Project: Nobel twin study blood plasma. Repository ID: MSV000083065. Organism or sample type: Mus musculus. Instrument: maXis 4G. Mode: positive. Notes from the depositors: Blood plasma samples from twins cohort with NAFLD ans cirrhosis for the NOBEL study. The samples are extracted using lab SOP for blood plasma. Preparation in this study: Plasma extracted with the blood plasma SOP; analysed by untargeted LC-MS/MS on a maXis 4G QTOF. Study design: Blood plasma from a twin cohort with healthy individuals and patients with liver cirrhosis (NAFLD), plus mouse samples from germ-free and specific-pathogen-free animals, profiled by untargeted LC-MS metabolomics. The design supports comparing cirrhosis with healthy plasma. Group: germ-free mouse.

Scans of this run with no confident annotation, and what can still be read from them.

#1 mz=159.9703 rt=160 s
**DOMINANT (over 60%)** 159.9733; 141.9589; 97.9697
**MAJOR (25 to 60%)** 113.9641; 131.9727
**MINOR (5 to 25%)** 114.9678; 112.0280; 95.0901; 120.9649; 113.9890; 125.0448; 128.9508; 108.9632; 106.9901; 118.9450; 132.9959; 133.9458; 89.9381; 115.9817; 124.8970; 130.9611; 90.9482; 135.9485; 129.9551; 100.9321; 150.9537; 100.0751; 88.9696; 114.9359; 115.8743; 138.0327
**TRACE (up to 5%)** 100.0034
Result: Likely inorganic or metal-containing ion.

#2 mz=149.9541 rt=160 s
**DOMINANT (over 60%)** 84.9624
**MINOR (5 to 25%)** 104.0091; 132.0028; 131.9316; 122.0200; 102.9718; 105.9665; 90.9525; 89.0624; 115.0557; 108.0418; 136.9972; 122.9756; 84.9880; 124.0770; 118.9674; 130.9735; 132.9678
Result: Likely inorganic or metal-containing ion.

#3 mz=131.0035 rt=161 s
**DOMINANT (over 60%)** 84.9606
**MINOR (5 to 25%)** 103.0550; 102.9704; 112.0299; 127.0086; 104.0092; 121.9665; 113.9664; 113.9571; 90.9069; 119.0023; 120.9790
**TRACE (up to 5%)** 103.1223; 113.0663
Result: Likely inorganic or metal-containing ion.

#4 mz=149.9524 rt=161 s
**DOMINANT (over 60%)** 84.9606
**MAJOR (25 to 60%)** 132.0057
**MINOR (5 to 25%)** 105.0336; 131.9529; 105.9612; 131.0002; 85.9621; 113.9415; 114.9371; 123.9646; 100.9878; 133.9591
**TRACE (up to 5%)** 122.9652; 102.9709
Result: Likely inorganic or metal-containing ion.

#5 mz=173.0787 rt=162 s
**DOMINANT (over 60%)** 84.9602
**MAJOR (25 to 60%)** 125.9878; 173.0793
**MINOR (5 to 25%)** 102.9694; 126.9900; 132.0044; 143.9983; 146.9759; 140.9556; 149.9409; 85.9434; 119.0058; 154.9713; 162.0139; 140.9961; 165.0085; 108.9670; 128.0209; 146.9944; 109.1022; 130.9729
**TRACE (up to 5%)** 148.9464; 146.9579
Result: Likely inorganic or metal-containing ion.

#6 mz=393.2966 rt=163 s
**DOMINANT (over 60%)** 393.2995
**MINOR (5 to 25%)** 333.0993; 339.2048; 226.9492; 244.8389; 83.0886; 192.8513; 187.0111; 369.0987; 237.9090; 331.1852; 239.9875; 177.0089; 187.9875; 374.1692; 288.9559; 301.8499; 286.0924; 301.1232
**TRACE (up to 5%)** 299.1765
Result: The ion is C22H42NaO4+. Another ion of the same compound would help confirm this.

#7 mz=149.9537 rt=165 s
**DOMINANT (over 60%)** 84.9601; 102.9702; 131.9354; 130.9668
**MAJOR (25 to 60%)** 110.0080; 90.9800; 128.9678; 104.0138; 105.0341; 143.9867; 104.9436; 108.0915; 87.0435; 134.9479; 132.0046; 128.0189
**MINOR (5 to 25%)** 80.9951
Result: Likely inorganic or metal-containing ion. This scan alone may not settle the call.

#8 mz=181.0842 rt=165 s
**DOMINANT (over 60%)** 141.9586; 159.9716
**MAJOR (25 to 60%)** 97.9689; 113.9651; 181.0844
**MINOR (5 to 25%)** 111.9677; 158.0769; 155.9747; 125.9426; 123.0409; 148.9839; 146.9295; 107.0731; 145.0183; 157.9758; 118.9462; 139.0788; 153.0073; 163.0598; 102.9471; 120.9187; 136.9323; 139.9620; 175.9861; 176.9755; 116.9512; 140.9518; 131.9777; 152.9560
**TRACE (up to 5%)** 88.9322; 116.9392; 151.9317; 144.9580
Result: Likely inorganic or metal-containing ion.

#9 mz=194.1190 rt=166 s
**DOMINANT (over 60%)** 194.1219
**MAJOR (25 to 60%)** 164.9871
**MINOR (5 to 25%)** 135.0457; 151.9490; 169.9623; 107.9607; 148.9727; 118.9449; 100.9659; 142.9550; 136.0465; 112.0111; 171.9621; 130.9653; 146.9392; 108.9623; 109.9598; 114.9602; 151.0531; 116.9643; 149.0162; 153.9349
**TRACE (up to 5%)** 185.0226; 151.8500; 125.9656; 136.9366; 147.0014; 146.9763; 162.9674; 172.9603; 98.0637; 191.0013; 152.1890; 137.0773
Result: Likely inorganic or metal-containing ion. This scan alone may not settle the call.

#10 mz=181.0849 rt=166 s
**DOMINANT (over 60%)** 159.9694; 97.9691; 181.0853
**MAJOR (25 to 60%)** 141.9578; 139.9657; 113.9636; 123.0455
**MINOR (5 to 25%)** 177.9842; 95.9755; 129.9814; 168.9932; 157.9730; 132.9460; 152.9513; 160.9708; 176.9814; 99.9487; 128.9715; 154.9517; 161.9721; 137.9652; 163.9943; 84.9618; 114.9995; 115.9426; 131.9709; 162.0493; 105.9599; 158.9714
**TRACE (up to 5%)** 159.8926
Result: Likely inorganic or metal-containing ion.

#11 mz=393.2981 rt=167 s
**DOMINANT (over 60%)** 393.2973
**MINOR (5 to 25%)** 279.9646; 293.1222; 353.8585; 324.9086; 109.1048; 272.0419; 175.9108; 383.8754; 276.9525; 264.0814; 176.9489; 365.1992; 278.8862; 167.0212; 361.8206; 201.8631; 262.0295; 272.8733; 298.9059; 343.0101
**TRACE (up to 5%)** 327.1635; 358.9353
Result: Tentative composition C22H42NaO4+. Another ion of the same compound would help confirm this.

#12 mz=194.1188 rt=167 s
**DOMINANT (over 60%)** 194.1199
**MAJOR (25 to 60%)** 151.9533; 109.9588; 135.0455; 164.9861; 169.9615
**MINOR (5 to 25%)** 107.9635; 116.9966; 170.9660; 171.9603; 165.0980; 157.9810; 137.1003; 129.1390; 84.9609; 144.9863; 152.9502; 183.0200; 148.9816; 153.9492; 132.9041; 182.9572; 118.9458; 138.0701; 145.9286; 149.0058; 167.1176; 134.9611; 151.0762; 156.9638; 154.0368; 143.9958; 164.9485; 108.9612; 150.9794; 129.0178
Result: Neutral losses: C3H9N to 135.0455.

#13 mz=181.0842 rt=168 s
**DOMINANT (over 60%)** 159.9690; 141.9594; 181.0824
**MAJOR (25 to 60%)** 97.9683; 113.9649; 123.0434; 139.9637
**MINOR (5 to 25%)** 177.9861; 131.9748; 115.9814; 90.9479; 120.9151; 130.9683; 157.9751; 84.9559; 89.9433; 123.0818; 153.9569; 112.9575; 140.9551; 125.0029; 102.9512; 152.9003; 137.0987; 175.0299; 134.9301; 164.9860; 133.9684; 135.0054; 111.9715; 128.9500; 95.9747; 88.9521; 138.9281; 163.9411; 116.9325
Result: Likely inorganic or metal-containing ion.

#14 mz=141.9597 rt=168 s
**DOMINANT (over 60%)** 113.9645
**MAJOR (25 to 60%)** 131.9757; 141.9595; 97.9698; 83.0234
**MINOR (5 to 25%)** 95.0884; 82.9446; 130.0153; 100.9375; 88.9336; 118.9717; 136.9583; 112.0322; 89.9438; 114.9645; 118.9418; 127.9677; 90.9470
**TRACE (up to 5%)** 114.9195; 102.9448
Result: Likely inorganic or metal-containing ion.

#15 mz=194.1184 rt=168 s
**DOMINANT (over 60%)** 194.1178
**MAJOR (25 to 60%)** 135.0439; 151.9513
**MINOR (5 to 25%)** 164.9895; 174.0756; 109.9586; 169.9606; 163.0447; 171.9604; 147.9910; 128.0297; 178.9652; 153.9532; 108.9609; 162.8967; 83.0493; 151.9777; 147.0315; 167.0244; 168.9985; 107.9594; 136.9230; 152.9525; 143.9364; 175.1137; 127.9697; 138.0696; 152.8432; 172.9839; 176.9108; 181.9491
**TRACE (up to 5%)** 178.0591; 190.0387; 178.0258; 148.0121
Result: Tentative composition C11H16NO2+. This scan alone may not settle the call.
